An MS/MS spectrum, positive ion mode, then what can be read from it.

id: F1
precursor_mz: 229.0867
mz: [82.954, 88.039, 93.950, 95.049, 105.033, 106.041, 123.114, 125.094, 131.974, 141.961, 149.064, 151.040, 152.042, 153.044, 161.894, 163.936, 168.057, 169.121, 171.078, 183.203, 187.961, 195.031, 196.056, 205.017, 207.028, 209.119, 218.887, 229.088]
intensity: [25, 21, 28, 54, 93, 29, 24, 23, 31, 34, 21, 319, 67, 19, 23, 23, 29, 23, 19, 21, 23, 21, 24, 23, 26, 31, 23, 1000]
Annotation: Likely formula C14H12O3 ([M+H]+, ion C14H13O3+). Likely class: Benzene and substituted derivatives. Retention 2.0 min.
Chance of each structure for C14H12O3 [M+H]+: oxybenzone, COc1ccc(C(=O)c2ccccc2)c(O)c1 24%; (3-hydroxy-2-methoxyphenyl)-phenylmethanone, COc1c(O)cccc1C(=O)c1ccccc1 3%; none of these 73%
Annotated peaks: 95.049 C6H7O+; 105.033 C7H5O+; 151.040 C8H7O3+; 229.088 C14H13O3+ precursor

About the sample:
Source given for the study: Homo sapiens
Acquired on: maXis
Study design: Personal beauty products brought in by volunteers were analysed by LC-MS/MS to catalogue ingredients that later appear on skin. The products were sampled before the study (T0) and when volunteers returned to their normal routine (weeks 7-9). Each run is one product from one volunteer.
Material: personal beauty product
Method: UPLC-Q-TOF maXis positive mode
Title: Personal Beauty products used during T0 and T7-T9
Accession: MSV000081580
